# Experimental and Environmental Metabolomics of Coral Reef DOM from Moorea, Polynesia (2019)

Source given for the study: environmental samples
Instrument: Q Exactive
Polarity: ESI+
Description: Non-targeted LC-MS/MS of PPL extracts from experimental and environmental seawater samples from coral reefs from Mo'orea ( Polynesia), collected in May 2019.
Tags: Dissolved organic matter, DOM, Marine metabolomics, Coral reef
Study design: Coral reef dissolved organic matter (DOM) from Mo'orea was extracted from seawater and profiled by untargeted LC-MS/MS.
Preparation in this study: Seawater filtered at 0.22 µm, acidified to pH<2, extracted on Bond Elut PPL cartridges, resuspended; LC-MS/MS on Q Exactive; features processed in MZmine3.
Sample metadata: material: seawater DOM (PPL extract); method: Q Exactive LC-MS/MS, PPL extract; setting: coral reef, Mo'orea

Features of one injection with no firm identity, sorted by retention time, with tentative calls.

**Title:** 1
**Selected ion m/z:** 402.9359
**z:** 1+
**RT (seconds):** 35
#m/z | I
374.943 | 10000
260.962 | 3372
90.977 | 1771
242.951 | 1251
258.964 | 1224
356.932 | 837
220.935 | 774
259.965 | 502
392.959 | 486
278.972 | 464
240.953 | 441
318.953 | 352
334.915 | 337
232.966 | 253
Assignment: Reads as inorganic or metal-containing ion.

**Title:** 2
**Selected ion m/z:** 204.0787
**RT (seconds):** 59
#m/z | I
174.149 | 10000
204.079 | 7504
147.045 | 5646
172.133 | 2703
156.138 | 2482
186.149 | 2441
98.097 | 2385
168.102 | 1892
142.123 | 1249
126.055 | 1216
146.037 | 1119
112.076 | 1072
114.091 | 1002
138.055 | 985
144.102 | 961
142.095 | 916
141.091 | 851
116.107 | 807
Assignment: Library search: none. Formula: undetermined. Mass differences fit HCl to 168.102. Fragments with one fitting formula: 168.102 C9H14NO2+, 144.102 C7H14NO2+, 141.091 C8H13O2+, 126.055 C6H8NO2+, 116.107 C6H14NO+, 114.091 C6H12NO+, 112.076 C6H10NO+, 98.097 C6H12N+.

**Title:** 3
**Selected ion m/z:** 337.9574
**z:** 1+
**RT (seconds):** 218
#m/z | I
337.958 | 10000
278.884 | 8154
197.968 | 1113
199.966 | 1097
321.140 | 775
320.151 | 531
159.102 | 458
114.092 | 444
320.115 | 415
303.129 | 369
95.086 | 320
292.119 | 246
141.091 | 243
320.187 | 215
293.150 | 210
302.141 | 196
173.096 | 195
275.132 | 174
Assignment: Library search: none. Tentative formulas, best first: C14H10BrClNO2+, score 0.19. Mass differences fit C3H9N to 278.884. Fragments with one fitting formula: 114.092 C6H12NO+.
